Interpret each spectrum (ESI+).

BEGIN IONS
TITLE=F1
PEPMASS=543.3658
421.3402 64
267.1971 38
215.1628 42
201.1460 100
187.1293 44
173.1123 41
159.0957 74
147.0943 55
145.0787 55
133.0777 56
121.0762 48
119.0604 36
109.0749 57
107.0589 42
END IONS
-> Fragments with one fitting formula: 121.0762 C7H9N2+, 119.0604 C7H7N2+. Retention time: 301 s.

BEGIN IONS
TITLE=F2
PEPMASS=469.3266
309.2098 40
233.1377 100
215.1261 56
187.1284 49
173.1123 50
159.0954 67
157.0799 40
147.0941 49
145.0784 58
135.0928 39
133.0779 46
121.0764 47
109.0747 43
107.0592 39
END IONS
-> Fragments with one fitting formula: 121.0764 C7H9N2+. Retention time: 287 s.

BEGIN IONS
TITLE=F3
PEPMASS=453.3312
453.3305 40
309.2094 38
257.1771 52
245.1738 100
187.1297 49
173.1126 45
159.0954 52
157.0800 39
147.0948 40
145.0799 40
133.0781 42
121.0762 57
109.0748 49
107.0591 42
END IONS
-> Fragments with one fitting formula: 121.0762 C7H9N2+. Retention time: 286 s.

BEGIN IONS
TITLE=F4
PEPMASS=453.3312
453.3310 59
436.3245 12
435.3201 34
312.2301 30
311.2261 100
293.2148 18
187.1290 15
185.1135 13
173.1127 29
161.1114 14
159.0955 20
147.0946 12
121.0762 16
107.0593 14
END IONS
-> Losses from the precursor: H2O to 435.3201. Fragments with one fitting formula: 121.0762 C7H9N2+. Retention time: 311 s.

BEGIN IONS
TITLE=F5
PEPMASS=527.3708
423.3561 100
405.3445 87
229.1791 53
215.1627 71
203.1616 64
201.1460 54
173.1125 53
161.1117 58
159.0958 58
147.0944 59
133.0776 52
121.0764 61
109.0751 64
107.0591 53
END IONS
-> Fragments with one fitting formula: 121.0764 C7H9N2+. Retention time: 306 s.

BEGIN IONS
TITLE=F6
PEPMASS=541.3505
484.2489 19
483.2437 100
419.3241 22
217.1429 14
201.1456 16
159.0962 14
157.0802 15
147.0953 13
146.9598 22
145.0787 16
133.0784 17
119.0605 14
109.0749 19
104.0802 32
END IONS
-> Fragments with one fitting formula: 119.0605 C7H7N2+. Retention time: 292 s.

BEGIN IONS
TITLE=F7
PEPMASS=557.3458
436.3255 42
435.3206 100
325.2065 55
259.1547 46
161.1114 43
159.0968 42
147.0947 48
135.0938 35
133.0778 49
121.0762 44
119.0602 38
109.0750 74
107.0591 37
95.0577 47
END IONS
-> Fragments with one fitting formula: 121.0762 C7H9N2+, 119.0602 C7H7N2+. Retention time: 299 s.

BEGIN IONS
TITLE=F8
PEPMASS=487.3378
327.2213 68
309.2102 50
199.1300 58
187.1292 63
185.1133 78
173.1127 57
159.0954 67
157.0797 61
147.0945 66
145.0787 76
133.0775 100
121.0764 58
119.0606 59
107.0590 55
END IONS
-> Fragments with one fitting formula: 121.0764 C7H9N2+, 119.0606 C7H7N2+. Retention time: 298 s.

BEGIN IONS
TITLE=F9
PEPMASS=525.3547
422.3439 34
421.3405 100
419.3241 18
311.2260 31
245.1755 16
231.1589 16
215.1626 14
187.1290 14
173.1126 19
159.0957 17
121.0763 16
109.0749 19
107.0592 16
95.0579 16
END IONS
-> Fragments with one fitting formula: 121.0763 C7H9N2+. Retention time: 317 s.

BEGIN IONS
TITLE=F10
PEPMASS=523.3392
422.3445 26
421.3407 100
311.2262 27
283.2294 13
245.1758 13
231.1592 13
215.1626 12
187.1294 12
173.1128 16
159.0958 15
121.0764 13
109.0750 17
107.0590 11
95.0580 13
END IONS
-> Fragments with one fitting formula: 121.0764 C7H9N2+. Retention time: 314 s.

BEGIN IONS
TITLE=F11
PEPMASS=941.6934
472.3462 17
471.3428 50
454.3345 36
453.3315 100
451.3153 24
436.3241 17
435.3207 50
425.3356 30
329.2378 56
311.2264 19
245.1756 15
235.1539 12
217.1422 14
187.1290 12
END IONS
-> Best ion formula, uncertain: C60H93O8+. A better scan would help confirm this. Some main peaks are unassigned, so the spectrum may be mixed. Retention time: 329 s.

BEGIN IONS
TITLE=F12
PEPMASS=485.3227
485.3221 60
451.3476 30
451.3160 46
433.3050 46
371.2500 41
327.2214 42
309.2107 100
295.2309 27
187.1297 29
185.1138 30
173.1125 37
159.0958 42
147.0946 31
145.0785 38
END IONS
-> Unassigned. Retention time: 308 s.

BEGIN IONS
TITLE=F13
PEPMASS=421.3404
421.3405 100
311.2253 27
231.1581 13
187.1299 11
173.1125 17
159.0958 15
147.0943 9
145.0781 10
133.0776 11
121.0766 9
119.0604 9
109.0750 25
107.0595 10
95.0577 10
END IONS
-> Fragments with one fitting formula: 119.0604 C7H7N2+, 107.0595 C6H7N2+. Retention time: 315 s.

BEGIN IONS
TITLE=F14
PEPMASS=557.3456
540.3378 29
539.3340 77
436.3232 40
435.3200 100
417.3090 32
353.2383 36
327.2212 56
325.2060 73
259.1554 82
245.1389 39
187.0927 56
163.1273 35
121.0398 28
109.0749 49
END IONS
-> Losses from the precursor: H2O to 539.3340. Retention time: 292 s.

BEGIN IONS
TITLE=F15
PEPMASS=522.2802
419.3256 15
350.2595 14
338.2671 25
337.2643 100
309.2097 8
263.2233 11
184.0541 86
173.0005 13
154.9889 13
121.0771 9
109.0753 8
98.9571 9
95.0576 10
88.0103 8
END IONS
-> Fragments with one fitting formula: 109.0753 C6H9N2+. Retention time: 286 s.

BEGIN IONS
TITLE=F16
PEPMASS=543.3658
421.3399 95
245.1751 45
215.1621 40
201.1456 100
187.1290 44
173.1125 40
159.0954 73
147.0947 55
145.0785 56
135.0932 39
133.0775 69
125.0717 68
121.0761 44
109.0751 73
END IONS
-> Fragments with one fitting formula: 125.0717 C6H9N2O+, 121.0761 C7H9N2+. Retention time: 317 s.

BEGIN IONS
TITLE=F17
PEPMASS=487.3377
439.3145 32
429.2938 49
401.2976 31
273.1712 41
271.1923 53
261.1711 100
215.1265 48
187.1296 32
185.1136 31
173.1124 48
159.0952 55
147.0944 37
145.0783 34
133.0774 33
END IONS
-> No confident match or formula. Retention time: 288 s.

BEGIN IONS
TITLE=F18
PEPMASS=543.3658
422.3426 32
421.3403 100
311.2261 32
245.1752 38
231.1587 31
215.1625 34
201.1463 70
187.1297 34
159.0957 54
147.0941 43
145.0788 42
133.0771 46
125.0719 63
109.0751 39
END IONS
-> No confident match or formula. Retention time: 316 s.

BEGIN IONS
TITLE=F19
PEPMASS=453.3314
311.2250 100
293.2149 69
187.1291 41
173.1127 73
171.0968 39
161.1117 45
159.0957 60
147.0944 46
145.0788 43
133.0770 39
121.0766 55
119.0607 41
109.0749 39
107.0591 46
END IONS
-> Fragments with one fitting formula: 119.0607 C7H7N2+. Retention time: 324 s.

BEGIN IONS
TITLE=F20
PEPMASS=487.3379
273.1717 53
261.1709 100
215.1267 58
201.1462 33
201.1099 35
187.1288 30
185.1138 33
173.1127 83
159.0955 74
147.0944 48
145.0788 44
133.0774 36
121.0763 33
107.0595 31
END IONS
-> Fragments with one fitting formula: 121.0763 C7H9N2+. Retention time: 283 s.

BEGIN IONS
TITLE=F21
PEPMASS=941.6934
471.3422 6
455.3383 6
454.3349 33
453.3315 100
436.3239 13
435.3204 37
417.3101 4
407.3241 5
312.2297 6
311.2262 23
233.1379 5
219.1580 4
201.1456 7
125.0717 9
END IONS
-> Best ion formula, uncertain: C60H93O8+. This ion alone may not settle the call. Some main peaks are unassigned, so the spectrum may be mixed. Retention time: 311 s.

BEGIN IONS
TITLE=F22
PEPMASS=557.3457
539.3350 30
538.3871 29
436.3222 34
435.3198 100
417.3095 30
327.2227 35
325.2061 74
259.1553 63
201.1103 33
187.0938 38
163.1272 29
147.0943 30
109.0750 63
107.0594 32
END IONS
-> Losses from the precursor: H2O to 539.3350. Retention time: 297 s.

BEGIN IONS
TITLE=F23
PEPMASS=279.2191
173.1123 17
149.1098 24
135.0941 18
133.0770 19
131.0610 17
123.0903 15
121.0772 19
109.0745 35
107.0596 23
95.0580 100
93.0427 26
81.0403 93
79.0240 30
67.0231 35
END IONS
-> Fragments with one fitting formula: 107.0596 C6H7N2+. Retention time: 305 s.

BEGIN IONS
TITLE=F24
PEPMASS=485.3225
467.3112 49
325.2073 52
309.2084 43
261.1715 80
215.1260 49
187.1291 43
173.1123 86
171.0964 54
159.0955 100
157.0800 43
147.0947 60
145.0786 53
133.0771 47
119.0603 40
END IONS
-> Losses from the precursor: H2O to 467.3112. Fragments with one fitting formula: 119.0603 C7H7N2+. Retention time: 323 s.

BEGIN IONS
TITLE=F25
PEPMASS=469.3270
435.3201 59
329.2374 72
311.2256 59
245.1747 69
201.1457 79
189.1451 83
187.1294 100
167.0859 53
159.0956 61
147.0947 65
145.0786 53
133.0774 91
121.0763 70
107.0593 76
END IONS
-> Fragments with one fitting formula: 121.0763 C7H9N2+. Retention time: 333 s.

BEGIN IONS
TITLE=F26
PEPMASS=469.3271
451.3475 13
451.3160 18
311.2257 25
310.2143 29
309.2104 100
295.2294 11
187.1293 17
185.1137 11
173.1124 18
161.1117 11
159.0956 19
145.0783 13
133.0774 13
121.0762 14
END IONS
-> Losses from the precursor: H2O to 451.3160. Fragments with one fitting formula: 121.0762 C7H9N2+. Retention time: 309 s.

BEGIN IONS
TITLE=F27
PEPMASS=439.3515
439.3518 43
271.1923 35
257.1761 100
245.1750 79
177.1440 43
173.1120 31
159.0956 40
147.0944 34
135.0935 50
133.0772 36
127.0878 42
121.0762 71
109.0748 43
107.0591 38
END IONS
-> Fragments with one fitting formula: 121.0762 C7H9N2+. Retention time: 300 s.

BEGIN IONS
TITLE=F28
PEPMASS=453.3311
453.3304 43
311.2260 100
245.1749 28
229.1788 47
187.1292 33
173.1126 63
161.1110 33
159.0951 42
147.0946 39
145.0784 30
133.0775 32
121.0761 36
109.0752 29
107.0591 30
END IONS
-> Fragments with one fitting formula: 121.0761 C7H9N2+, 109.0752 C6H9N2+. Retention time: 322 s.

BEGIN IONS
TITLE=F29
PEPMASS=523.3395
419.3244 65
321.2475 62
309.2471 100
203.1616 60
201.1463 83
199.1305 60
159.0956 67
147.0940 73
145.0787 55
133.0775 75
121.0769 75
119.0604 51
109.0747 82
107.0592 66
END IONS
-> Fragments with one fitting formula: 119.0604 C7H7N2+. Retention time: 333 s.

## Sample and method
Sample origin: Fomitopsis maunceae
MS platform: impact HD
Extract: methanol
Material: mushroom fruiting body tissue
Setting: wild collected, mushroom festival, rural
Title: Mount Pisgah Mushrooms 2019 Samples
Repository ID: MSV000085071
